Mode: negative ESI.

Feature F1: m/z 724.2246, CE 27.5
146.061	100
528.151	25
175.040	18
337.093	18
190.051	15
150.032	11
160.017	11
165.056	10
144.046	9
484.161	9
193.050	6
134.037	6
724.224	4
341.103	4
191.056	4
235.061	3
Tentative formulas, best first: C36H38NO15- 0.67. The first would be C36H39NO15 as [M-H]-. Under C36H38NO15-: main product ions: 528.151 C26H26NO11-, 484.161 C25H26NO9-, 337.093 C16H17O8-, 193.050 C10H9O4-, 190.051 C10H8NO3-, 175.040 C10H7O3-, 165.056 C9H9O3-, 146.061 C9H8NO-, 144.046 C9H6NO-.

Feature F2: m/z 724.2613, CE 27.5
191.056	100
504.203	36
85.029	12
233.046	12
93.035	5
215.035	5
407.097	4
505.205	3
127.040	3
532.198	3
Tentative formulas, best first: C37H42NO14- 0.66. The first would be C37H43NO14 as [M-H]-. Under C37H42NO14-: peaks explained: 504.203 C29H30NO7-, 407.097 C19H19O10-, 233.046 C12H9O5-, 215.035 C12H7O4-, 191.056 C7H11O6-, 93.035 C6H5O-, 85.029 C4H5O2-.

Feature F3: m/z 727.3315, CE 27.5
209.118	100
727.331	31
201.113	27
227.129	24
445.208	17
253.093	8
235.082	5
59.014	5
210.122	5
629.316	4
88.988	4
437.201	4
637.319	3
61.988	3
Not annotated.

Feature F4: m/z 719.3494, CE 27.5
687.323	100	C33H51O15- (loss of CH4O)
197.118	94	C11H17O3-
209.118	77	C12H17O3-
719.350	31	precursor
688.327	13
179.108	11	C11H15O2-
59.014	9	C2H3O2-
71.014	5	C3H3O2-
83.050	5	C5H7O-
161.097	5	C11H13O-
101.024	5	C4H5O3-
163.113	5	C11H15O-
241.108	5	C12H17O5-
69.034	4	C4H5O-
227.128	4	C12H19O4-
89.024	4
253.093	4
125.097	3
Ion formula probably C34H55O16-. (p = 0.59).

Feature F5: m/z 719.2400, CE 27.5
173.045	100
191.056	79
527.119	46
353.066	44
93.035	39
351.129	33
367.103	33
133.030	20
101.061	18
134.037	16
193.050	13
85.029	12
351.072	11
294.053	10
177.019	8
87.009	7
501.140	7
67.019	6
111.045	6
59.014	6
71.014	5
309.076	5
Small ions: 111.045 C6H7O2-, 101.061 C5H9O2-, 93.035 C6H5O-, 87.009 C3H3O3-, 85.029 C4H5O2-, 71.014 C3H3O2-, 67.019 C4H3O-, 59.014 C2H3O2-. Possible markers: 93.035 (phenolate).

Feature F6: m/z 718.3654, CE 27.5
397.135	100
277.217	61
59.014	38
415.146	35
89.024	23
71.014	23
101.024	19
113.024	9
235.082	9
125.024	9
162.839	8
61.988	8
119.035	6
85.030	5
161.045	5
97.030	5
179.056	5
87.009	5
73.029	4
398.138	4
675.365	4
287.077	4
Tentative formulas, best first: C34H56NO15- 0.85. Under C34H56NO15-: fragment formulas: 415.146 C15H27O13-, 397.135 C15H25O12-, 277.217 C18H29O2-, 235.082 C9H15O7-, 179.056 C6H11O6-, 161.045 C6H9O5-, 125.024 C6H5O3-, 119.035 C4H7O4-, 113.024 C5H5O3-, 101.024 C4H5O3-, 97.030 C5H5O2-, 89.024 C3H5O3-, 87.009 C3H3O3-, 85.030 C4H5O2-, 73.029 C3H5O2-, 71.014 C3H3O2-, 59.014 C2H3O2-.

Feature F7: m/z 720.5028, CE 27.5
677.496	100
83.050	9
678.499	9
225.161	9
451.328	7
Losses from the precursor: HNCO to 677.496. Small ions: 83.050 C5H7O-.

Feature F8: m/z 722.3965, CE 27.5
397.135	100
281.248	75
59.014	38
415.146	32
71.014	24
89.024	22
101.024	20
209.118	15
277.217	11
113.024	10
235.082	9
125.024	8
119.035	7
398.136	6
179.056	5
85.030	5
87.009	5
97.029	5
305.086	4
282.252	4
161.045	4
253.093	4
Small ions: 125.024 C6H5O3-, 119.035 C4H7O4-, 113.024 C5H5O3-, 101.024 C4H5O3-, 89.024 C3H5O3-, 87.009 C3H3O3-, 85.030 C4H5O2-, 71.014 C3H3O2-, 59.014 C2H3O2-. Possible markers: 89.024 (lactate).

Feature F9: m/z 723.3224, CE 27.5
59.014	100	C2H3O2-
209.118	59	C12H17O3-
187.113	20	C13H15O-
679.332	17	C35H51O13- (loss of CO2)
201.113	16	C10H17O4-
205.123	11	C13H17O2-
229.123	9	C15H17O2-
227.129	8	C12H19O4-
71.014	6	C3H3O2-
161.133	6	C12H17-
247.134	6	C15H19O3-
253.092	5	C9H17O8-
89.024	5	C3H5O3-
113.024	4	C5H5O3-
307.155	4	C17H23O5-
101.024	4
619.312	4
637.324	3
Ion formula probably C36H51O15-. (p = 0.65).

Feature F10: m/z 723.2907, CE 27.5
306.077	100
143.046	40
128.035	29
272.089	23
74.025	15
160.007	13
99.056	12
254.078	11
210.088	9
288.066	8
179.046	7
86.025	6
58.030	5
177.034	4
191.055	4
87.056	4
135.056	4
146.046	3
Small ions: 143.046 C5H7N2O3-, 128.035 C5H6NO3-, 99.056 C4H7N2O-, 86.025 C3H4NO2-, 74.025 C2H4NO2-, 58.030 C2H4NO-. Possible markers: 74.025 (glycinate).

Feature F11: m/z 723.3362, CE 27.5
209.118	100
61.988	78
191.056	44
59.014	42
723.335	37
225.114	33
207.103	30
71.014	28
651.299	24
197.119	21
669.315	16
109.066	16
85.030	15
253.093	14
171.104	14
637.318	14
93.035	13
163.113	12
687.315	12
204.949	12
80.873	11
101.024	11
Losses from the precursor: 2 H2O to 687.315. Small ions: 163.113 C11H15O-, 109.066 C7H9O-, 101.024 C4H5O3-, 93.035 C6H5O-, 85.030 C4H5O2-, 71.014 C3H3O2-, 59.014 C2H3O2-. Tentative formulas, best first: C35H51N2O14- 0.08.

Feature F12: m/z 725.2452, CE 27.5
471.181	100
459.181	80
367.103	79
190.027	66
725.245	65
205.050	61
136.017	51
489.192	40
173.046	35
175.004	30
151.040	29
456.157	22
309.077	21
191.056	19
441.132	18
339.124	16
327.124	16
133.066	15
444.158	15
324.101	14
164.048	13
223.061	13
Tentative formulas, best first: C37H41O15- 0.83. The first would be C37H42O15 as [M-H]-. Under C37H41O15-: fragment formulas: 489.192 C29H29O7-, 471.181 C29H27O6-, 459.181 C28H27O6-, 367.103 C17H19O9-, 339.124 C20H19O5-, 327.124 C19H19O5-, 309.077 C18H13O5-, 223.061 C11H11O5-, 205.050 C11H9O4-, 191.056 C7H11O6-, 173.046 C7H9O5-, 151.040 C8H7O3-, 133.066 C9H9O-.

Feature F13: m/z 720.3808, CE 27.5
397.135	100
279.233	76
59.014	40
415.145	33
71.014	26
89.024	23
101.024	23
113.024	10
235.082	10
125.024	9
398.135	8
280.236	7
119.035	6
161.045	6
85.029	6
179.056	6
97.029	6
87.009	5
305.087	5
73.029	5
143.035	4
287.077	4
Small ions: 125.024 C6H5O3-, 113.024 C5H5O3-, 101.024 C4H5O3-, 97.029 C5H5O2-, 89.024 C3H5O3-, 87.009 C3H3O3-, 85.029 C4H5O2-, 71.014 C3H3O2-, 59.014 C2H3O2-. Possible markers: 89.024 (lactate).

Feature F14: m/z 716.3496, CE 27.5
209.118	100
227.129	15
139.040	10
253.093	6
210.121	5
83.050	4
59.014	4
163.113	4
Tentative formulas, best first: C34H54NO15- 0.86. Under C34H54NO15-: assigned ions: 253.093 C9H17O8-, 227.129 C12H19O4-, 209.118 C12H17O3-, 139.040 C7H7O3-, 83.050 C5H7O-, 59.014 C2H3O2-.

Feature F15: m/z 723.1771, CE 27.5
191.056	100	C7H11O6-
93.035	26	C6H5O-
369.082	25	C16H17O10-
133.029	21	C8H5O2-
173.045	17	C7H9O5-
351.072	16	C16H15O9-
353.087	11	C16H17O9-
85.029	6	C4H5O2-
87.009	6	C3H3O3-
215.056	6	C9H11O6-
195.030	5	C9H7O5-
111.045	5	C6H7O2-
177.019	5	C9H5O4-
67.019	4
Tentatively O=C(C=Cc1ccc(OC(C(=O)OC2CC(O)(C(=O)O)CC(O)C2O)C(O)c2ccc(O)c(O)c2)c(O)c1)OC1CC(O)(C(=O)O)CC(O)C1O or a related isomer (C32H36O19, [M-H]-). (p = 0.51).
Ranked candidates for C32H36O19 [M-H]-: O=C(C=Cc1ccc(OC(C(=O)OC2CC(O)(C(=O)O)CC(O)C2O)C(O)c2ccc(O)c(O)c2)c(O)c1)OC1CC(O)(C(=O)O)CC(O)C1O 24%; other 76%

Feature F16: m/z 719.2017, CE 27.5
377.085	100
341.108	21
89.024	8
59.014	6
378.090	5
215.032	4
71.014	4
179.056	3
Small ions: 89.024 C3H5O3-, 59.014 C2H3O2-.

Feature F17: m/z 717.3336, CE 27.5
59.014	100	C2H3O2-
73.029	27	C3H5O2-
101.024	25	C4H5O3-
71.014	18	C3H3O2-
161.046	11	C6H9O5-
89.024	9	C3H5O3-
441.177	9	C21H29O10-
113.024	8	C5H5O3-
205.087	7	C12H13O3-
83.014	6	C4H3O2-
149.046	6	C5H9O5-
119.035	5	C4H7O4-
139.040	5	C7H7O3-
221.066	4	C8H13O7-
85.029	4
131.035	3
Ion formula probably C34H53O16-. (p = 0.67).

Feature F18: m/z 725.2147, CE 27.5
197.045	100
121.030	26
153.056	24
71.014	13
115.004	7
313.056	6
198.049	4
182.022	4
Small ions: 153.056 C8H9O3-, 115.004 C4H3O4-, 71.014 C3H3O2-. Tentative formulas, best first: C42H33N2O10- 0.15.

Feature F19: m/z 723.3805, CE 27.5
209.118	100	C12H17O3-
201.113	20	C10H17O4-
227.129	15	C12H19O4-
59.014	14	C2H3O2-
253.093	8	C9H17O8-
445.208	5	C21H33O10-
83.050	4	C5H7O-
210.122	4
Ion formula probably C34H59O16-. (p = 0.75).

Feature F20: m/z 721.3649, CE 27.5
689.338	100	C33H53O15- (loss of CH4O)
209.118	54	C12H17O3-
225.113	37	C12H17O4-
207.103	24	C12H15O3-
59.014	23	C2H3O2-
243.124	19	C12H19O5-
99.009	17	C4H3O3-
181.123	16	C11H17O2-
171.103	13	C9H15O3-
163.113	12	C11H15O-
71.014	9	C3H3O2-
721.363	8	precursor
199.134	8	C11H19O3-
690.340	8
61.988	7
125.097	7	C8H13O-
227.128	7	C12H19O4-
205.123	7	C13H17O2-
101.024	6	C4H5O3-
479.212	5
83.050	5	C5H7O-
89.024	5	C3H5O3-
Likely formula C34H58O16 ([M-H]-, ion C34H57O16-). (p = 0.80).

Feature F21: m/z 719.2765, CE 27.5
197.045	100	C9H9O5-
121.029	25	C7H5O2-
153.056	23	C8H9O3-
71.014	12	C3H3O2-
313.056	9	C13H13O9-
115.004	7	C4H3O4-
198.049	3
182.022	3
138.032	3
Tentatively Eryciboside j, COc1cc(C(=O)OCC2(O)COC(OCC3OC(OC(O)C=CC4(O)C(C)(C)CC(O)CC4(C)O)C(O)C(O)C3O)C2O)cc(OC)c1O or a related isomer (C32H48O18, [M-H]-). Class: Tannins. (p = 0.51).
Ranked candidates for C32H48O18 [M-H]-: Eryciboside j, COc1cc(C(=O)OCC2(O)COC(OCC3OC(OC(O)C=CC4(O)C(C)(C)CC(O)CC4(C)O)C(O)C(O)C3O)C2O)cc(OC)c1O 35%; other 65%

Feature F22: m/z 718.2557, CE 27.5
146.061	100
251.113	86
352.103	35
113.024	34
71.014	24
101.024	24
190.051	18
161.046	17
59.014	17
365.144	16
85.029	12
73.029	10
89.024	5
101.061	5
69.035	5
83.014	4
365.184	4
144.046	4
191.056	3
Tentative formulas, best first: C31H44NO18- 0.83. Under C31H44NO18-: fragments: 352.103 C16H18NO8-, 251.113 C10H19O7-, 190.051 C10H8NO3-, 161.046 C6H9O5-, 146.061 C9H8NO-, 113.024 C5H5O3-, 101.061 C5H9O2-, 101.024 C4H5O3-, 89.024 C3H5O3-, 85.029 C4H5O2-, 83.014 C4H3O2-, 73.029 C3H5O2-, 71.014 C3H3O2-, 69.035 C4H5O-, 59.014 C2H3O2-.

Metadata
Study organism: Stemona japonica
Acquired on: Q Exactive
Title: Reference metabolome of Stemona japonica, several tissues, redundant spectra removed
